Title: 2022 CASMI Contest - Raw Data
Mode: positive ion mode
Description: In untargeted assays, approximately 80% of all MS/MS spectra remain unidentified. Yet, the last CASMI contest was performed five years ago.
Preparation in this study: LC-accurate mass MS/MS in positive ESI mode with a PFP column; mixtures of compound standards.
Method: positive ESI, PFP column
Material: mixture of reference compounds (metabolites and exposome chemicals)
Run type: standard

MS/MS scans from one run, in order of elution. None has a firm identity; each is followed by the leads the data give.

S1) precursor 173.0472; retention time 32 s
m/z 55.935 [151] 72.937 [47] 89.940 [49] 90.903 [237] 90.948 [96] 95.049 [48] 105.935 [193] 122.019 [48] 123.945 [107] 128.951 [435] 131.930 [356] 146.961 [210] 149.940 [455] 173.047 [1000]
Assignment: The ion is C6H10N2O2P+. A better scan would help confirm this. Much of the strong signal is not assigned to this ion.

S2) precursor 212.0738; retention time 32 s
m/z 53.039 [114][C4H5+] 70.065 [317][C4H8N+] 71.073 [76] 77.039 [58][C6H5+] 95.049 [225][C6H7O+] 105.045 [157] 141.000 [1000][C6H5O2S+] 170.027 [112][C7H8NO2S+] 212.074 [484][C10H14NO2S+ precursor]
Assignment: [M+H]+ of C10H13NO2S; a weak lead is 1-(benzenesulfonyl)pyrrolidine, O=S(=O)(c1ccccc1)N1CCCC1 or something close to it. Likely class: Benzene and substituted derivatives.
Possible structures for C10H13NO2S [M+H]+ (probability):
1-(benzenesulfonyl)pyrrolidine, O=S(=O)(c1ccccc1)N1CCCC1 0.49
something else 0.51

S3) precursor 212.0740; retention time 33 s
m/z 53.039 [583][C4H5+] 70.065 [635][C4H8N+] 71.073 [112] 77.038 [135][C6H5+] 95.049 [1000][C6H7O+] 105.045 [715] 141.000 [155][C6H5O2S+]
Assignment: [M+H]+ of C10H13NO2S; a weak lead is 1-(benzenesulfonyl)pyrrolidine, O=S(=O)(c1ccccc1)N1CCCC1 or something close to it. Likely class: Benzene and substituted derivatives.
Possible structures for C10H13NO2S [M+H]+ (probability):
1-(benzenesulfonyl)pyrrolidine, O=S(=O)(c1ccccc1)N1CCCC1 0.49
something else 0.51
